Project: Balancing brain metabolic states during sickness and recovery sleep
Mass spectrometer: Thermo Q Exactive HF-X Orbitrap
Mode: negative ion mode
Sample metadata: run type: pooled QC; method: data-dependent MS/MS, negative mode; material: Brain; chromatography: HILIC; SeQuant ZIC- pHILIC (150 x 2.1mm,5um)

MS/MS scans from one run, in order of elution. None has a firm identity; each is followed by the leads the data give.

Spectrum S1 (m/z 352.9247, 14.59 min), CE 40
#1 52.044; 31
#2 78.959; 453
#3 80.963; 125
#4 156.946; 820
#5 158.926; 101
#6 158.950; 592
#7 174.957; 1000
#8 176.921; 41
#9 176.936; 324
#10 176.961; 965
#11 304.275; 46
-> Reads as inorganic or metal-containing ion. Estimated probability 0.80.

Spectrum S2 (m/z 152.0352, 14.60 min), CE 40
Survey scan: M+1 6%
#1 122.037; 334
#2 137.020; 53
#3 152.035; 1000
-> C7H6NO3-; most likely C7H7NO3 as [M-H]-. No structure assigned.

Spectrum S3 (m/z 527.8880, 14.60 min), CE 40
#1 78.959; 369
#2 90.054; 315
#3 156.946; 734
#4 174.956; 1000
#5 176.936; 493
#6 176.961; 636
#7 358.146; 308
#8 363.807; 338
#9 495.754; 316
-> Reads as inorganic or metal-containing ion. Estimated probability 0.65.

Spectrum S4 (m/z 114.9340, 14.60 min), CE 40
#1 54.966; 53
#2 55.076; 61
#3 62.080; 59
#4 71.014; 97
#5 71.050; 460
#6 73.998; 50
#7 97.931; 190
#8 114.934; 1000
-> Unknown. The spectrum may be mixed.

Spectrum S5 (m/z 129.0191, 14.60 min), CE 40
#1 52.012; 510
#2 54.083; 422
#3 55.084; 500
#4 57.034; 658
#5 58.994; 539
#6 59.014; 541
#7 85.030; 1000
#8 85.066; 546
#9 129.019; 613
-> The ion is C5H5O4-. The spectrum may be mixed.

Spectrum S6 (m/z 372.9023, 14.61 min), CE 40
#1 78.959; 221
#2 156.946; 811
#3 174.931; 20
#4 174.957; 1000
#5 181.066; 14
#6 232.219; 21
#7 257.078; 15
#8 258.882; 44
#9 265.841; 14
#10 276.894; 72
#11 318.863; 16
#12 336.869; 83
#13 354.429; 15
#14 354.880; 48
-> Reads as inorganic or metal-containing ion. Estimated probability 0.80.

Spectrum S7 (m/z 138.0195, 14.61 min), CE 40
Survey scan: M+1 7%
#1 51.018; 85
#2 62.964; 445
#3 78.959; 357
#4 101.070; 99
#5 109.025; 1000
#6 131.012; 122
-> C6H4NO3-; most likely C6H5NO3 as [M-H]-. No structure assigned. Much of the strong signal is not assigned to this ion.

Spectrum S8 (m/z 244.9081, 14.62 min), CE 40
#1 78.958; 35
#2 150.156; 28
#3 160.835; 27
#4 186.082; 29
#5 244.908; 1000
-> Ion formula probably C8Cl3N2O-.

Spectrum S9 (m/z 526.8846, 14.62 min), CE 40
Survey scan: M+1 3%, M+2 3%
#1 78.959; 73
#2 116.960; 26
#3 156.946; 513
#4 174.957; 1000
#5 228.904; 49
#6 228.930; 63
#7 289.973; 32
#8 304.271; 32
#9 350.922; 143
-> Reads as inorganic or metal-containing ion. Estimated probability 0.80.

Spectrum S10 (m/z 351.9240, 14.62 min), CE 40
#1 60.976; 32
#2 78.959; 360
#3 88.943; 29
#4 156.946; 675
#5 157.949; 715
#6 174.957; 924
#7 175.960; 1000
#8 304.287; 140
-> Reads as inorganic or metal-containing ion. Estimated probability 0.80.

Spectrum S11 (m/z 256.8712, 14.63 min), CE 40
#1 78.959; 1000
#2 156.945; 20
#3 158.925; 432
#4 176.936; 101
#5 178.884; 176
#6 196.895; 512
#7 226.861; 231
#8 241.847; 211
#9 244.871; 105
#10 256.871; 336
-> Reads as inorganic or metal-containing ion. Estimated probability 0.80.

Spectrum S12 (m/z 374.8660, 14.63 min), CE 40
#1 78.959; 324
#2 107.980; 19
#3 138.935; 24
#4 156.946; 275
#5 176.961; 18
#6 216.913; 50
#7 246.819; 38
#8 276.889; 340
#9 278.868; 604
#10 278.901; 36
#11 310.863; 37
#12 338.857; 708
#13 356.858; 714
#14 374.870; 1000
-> Reads as inorganic or metal-containing ion. Estimated probability 0.80.

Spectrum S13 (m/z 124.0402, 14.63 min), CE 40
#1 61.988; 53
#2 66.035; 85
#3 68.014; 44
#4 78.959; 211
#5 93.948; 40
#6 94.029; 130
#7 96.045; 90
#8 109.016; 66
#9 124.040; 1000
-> The ion is C6H6NO2-. Estimated probability 1.00.
Peaks:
- 66.035: C4H4N- (C2H2O2 lost)
- 68.014: C3H2NO- (C3H4O lost)
- 94.029: C5H4NO- (CH2O lost)
- 96.045: C5H6NO- (CO lost)
- 109.016: C5H3NO2-•
- 124.040: C6H6NO2- (precursor)

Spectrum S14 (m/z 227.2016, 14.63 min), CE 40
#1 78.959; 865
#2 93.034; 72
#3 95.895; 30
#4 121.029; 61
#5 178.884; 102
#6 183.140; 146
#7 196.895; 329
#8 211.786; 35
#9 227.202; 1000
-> Ion formula probably C14H27O2-. Much of the strong signal is not assigned to this ion.

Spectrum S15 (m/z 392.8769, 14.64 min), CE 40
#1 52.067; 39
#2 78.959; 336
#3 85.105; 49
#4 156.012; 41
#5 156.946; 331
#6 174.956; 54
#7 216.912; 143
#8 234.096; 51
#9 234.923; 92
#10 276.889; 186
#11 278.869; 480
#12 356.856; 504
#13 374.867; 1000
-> Reads as inorganic or metal-containing ion. Estimated probability 0.80.

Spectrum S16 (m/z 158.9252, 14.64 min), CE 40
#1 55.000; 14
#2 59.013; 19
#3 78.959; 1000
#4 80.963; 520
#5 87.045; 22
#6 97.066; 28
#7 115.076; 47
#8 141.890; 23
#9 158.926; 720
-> Reads as inorganic or metal-containing ion. Estimated probability 0.80.

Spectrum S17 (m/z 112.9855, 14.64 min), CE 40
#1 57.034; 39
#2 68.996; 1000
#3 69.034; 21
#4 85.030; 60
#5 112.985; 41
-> [M-H]- of C2HF3O2, probably Trifluoroacetic acid, O=C(O)C(F)(F)F. Class: Carboxylic acids and derivatives. Estimated probability 0.82.
Peaks:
- 68.996: CF3- (CO2 lost)
- 112.985: C2F3O2- (precursor)
Possible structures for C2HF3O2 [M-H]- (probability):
- Trifluoroacetic acid, O=C(O)C(F)(F)F 82%
- something else 18%

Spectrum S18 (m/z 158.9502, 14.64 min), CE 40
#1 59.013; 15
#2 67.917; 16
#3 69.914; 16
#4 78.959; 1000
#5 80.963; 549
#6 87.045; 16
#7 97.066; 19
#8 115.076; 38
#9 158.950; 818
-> Reads as inorganic or metal-containing ion. Estimated probability 0.80. The spectrum may be mixed.

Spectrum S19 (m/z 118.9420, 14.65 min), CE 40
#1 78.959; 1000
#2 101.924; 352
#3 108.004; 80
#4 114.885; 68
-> Reads as inorganic or metal-containing ion. Estimated probability 0.65.

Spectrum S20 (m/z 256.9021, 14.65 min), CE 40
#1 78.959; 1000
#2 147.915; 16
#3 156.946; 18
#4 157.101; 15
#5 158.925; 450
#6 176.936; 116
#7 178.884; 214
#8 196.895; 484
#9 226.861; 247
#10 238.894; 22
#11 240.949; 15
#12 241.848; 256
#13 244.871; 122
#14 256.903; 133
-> Reads as inorganic or metal-containing ion. Estimated probability 0.80. The spectrum may be mixed.

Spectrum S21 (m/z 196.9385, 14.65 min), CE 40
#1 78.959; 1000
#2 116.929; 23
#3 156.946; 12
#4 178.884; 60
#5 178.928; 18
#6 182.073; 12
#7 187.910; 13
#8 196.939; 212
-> [M+Na-2H]- of CH6O6P2, probably Medronic acid, O=P(O)(O)CP(=O)(O)O. Class: Organic phosphonic acids and derivatives. This ion alone may not settle the call. Estimated probability 0.76.
Peaks:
- 78.959: O3P- metaphosphate
- 196.939: CH4NaO6P2- (precursor)

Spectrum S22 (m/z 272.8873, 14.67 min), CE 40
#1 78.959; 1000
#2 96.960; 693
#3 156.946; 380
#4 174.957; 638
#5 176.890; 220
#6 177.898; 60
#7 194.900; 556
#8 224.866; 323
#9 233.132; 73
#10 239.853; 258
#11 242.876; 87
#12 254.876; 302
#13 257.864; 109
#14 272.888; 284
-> Reads as inorganic or metal-containing ion. Estimated probability 0.80.

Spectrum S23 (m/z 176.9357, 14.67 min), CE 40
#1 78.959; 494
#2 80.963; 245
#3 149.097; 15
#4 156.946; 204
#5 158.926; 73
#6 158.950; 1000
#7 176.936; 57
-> Reads as inorganic or metal-containing ion. Estimated probability 0.80. The spectrum may be mixed.

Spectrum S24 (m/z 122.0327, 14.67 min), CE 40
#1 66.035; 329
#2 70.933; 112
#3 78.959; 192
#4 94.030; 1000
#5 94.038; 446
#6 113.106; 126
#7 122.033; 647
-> Losses from the precursor: CO to 94.038.

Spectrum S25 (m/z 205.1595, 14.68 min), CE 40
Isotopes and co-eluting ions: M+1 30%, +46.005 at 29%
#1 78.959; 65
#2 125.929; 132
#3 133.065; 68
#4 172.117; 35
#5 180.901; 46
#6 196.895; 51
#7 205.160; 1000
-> Ion formula probably C14H21O-. This spectrum alone may not be enough to confirm it.

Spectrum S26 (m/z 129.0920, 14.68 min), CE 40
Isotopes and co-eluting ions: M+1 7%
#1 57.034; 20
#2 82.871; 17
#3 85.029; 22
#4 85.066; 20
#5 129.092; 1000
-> C7H13O2-; most likely C7H14O2 as [M-H]-. No structure assigned. Estimated probability 0.84.
Peaks:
- 57.034: C3H5O- (C4H8O lost)
- 85.029: C4H5O2- (C3H8 lost)
- 85.066: C5H9O- (C2H4O lost)
- 129.092: C7H13O2- (precursor)
Possible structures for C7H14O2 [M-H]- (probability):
- 2-methylhexanoic acid, CCCCC(C)C(=O)O 38%
- CCC(C)CCC(=O)O 27%
- CCCC(C)CC(=O)O 4%
- something else 31%

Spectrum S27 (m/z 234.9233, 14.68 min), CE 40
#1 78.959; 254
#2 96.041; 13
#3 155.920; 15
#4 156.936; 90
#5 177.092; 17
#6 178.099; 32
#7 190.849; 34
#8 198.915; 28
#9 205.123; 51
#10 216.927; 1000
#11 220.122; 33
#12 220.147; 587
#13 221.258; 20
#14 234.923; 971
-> Reads as inorganic or metal-containing ion. Estimated probability 0.80. The spectrum may be mixed.

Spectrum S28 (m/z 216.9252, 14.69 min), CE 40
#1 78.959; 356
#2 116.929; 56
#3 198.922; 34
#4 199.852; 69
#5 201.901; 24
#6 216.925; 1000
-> Reads as inorganic or metal-containing ion. Estimated probability 0.80.

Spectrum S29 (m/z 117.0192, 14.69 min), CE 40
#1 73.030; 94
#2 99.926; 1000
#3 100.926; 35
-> The ion is C4H5O4-. The spectrum may be mixed.
